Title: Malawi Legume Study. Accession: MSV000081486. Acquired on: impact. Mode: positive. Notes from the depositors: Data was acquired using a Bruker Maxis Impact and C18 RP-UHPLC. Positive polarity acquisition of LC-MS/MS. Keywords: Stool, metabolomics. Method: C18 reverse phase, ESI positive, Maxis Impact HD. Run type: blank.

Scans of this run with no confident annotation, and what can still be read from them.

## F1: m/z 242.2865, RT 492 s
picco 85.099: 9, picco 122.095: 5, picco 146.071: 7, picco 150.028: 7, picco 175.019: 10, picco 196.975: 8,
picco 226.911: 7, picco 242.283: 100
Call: Tentative composition C16H36N+. A better scan would help confirm this.

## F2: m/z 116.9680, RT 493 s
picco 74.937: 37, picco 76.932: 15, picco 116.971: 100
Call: Reads as inorganic or metal-containing ion. A better scan would help confirm this.

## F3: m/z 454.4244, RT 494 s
picco 85.102: 5 <C6H13+>, picco 138.129: 17, picco 166.125: 14, picco 184.134: 21 <C10H18NO2+>, picco 270.318: 22 <C18H40N+>, picco 271.320: 11,
picco 408.429: 6, picco 436.416: 100 <C28H54NO2+>, picco 437.418: 34, picco 454.425: 79 <precursor>
Call: Composition C28H56NO3+; not identified further. A better scan would help confirm this.

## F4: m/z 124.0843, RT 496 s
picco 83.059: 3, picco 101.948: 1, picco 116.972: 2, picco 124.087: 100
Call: Tentative composition C6H10N3+.

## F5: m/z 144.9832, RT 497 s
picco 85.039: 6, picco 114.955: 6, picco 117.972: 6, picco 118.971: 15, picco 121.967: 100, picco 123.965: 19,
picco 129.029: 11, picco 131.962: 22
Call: Tentative composition C5H2N2NaS+. A better scan would help confirm this. Some main peaks are unassigned, so the spectrum may be mixed.

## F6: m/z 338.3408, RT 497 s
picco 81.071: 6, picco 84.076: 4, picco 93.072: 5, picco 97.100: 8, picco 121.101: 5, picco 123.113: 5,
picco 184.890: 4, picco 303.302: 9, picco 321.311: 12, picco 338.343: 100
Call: Tentative composition C22H44NO+.

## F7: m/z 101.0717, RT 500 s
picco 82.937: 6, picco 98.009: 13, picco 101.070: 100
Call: Tentative composition C4H9N2O+. A better scan would help confirm this.

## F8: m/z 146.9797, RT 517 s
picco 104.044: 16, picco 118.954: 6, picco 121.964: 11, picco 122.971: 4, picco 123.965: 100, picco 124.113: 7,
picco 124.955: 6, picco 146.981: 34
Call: Reads as inorganic or metal-containing ion.

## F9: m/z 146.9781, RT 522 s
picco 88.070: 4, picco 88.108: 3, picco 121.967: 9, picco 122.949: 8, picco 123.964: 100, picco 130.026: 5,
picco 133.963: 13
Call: Reads as inorganic or metal-containing ion.

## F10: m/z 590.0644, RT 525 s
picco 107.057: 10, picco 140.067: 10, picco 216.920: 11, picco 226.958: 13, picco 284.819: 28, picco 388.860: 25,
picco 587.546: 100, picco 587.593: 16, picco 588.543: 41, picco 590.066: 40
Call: Reads as inorganic or metal-containing ion. A better scan would help confirm this.

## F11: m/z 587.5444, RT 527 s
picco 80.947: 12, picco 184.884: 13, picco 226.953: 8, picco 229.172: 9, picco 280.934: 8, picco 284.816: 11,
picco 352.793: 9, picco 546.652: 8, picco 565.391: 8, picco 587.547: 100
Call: Tentative composition C36H72N2NaO2+. Another ion of the same compound would help confirm this.

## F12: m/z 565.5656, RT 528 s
picco 226.952: 28, picco 281.296: 13 <C18H37N2+>, picco 282.279: 65 <C18H36NO+>, picco 283.285: 31, picco 299.301: 14, picco 310.312: 91 <C20H40NO+>,
picco 311.315: 29, picco 327.338: 14 <C20H43N2O+>, picco 563.375: 13, picco 565.568: 100 <precursor>
Call: Tentative composition C36H73N2O2+. A better scan would help confirm this.
Possible structures for C36H72N2O2 [M+H]+ (probability): N-[2-(hexadecanoylamino)ethyl]octadecanamide, CCCCCCCCCCCCCCCCCC(=O)NCCNC(=O)CCCCCCCCCCCCCCC 0.15; N-[4-(hexadecanoylamino)butyl]hexadecanamide, CCCCCCCCCCCCCCCC(=O)NCCCCNC(=O)CCCCCCCCCCCCCCC 0.07; not listed 0.78

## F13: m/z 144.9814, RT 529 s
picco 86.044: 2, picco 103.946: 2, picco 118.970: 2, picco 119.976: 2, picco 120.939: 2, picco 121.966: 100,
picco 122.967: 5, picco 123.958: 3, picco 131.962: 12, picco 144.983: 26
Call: Reads as inorganic or metal-containing ion.

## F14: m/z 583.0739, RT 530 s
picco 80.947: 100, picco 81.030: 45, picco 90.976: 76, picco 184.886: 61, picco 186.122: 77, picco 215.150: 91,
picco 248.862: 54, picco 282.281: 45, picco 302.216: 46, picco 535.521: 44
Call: Reads as inorganic or metal-containing ion. A better scan would help confirm this.

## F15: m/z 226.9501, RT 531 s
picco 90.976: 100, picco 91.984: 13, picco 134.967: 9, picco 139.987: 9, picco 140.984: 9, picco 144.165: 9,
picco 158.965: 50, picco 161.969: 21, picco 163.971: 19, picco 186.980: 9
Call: Reads as inorganic or metal-containing ion.

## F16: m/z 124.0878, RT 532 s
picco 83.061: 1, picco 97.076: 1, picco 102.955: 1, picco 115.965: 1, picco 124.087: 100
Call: Tentative composition C6H10N3+. A better scan would help confirm this.

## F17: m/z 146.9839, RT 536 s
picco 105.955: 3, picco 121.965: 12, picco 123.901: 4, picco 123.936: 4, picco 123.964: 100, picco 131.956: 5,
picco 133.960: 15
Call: Reads as inorganic or metal-containing ion.

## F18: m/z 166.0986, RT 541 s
picco 107.059: 7, picco 124.087: 30 <C6H10N3+>, picco 125.086: 14, picco 126.067: 7 <C5H8N3O+>, picco 149.073: 6, picco 166.098: 100 <precursor>
Call: Tentative composition C8H12N3O+. A better scan would help confirm this.

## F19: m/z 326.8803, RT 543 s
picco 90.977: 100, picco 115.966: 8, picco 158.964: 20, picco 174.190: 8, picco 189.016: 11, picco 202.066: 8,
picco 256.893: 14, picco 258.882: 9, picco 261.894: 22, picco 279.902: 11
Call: Reads as inorganic or metal-containing ion. A better scan would help confirm this.

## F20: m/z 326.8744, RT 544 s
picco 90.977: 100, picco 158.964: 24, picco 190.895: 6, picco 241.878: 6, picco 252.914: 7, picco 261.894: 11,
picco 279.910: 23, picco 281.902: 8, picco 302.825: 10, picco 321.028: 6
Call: Reads as salt cluster ion (C2H4O4Cl2F3Na3K+). A better scan would help confirm this.

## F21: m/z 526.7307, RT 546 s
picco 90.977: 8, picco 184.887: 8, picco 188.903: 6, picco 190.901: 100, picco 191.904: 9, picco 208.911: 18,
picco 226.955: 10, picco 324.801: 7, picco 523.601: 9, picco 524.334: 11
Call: Reads as inorganic or metal-containing ion. A better scan would help confirm this.

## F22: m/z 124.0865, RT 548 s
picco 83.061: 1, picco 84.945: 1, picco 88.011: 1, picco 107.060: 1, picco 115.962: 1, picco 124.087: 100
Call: Composition C6H10N3+; not identified further.

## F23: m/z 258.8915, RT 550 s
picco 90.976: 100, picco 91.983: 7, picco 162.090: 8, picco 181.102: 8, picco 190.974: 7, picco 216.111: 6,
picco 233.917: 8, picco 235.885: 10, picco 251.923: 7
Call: Reads as salt cluster ion (CH5O4Cl2Na3K+). A better scan would help confirm this.

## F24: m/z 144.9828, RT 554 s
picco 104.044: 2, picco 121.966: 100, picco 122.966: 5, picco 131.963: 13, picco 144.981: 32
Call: Reads as inorganic or metal-containing ion.

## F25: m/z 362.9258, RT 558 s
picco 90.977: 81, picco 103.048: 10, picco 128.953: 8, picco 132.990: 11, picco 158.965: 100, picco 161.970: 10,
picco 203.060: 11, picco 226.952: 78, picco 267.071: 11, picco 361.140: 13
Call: Reads as inorganic or metal-containing ion.

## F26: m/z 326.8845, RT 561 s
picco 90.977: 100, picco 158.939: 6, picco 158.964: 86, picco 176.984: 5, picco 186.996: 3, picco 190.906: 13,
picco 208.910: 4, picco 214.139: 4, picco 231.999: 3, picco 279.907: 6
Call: Reads as inorganic or metal-containing ion. A better scan would help confirm this.

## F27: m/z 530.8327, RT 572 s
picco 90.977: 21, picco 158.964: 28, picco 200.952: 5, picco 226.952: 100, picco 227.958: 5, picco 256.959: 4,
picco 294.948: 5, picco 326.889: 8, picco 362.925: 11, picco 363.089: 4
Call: Reads as inorganic or metal-containing ion.

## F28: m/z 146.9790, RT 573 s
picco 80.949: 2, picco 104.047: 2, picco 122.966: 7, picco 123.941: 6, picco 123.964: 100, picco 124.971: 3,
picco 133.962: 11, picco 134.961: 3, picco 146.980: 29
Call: Reads as inorganic or metal-containing ion.

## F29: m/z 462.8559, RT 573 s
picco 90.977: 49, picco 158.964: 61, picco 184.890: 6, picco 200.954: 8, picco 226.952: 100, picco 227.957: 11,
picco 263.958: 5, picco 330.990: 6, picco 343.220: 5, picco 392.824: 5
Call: Reads as inorganic or metal-containing ion.

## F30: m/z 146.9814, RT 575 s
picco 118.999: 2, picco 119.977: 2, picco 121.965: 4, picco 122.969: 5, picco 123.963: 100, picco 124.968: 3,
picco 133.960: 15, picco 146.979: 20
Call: Reads as inorganic or metal-containing ion.

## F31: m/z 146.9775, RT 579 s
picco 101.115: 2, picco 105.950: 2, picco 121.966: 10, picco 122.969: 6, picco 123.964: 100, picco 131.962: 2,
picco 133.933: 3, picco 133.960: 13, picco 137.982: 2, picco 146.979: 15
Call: Reads as inorganic or metal-containing ion.

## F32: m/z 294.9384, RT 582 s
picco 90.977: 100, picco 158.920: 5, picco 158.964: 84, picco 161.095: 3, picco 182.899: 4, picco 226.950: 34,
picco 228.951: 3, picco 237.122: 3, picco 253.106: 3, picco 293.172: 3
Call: Reads as inorganic or metal-containing ion.

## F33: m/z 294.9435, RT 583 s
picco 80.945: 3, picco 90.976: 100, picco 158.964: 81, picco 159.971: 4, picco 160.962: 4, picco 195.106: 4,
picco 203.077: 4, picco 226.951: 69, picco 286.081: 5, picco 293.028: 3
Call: Reads as salt cluster ion (C4O4F6Na3+).

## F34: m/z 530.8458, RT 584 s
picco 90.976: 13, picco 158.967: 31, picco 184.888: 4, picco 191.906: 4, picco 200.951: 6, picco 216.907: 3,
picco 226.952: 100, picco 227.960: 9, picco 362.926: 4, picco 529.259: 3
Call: Reads as inorganic or metal-containing ion.
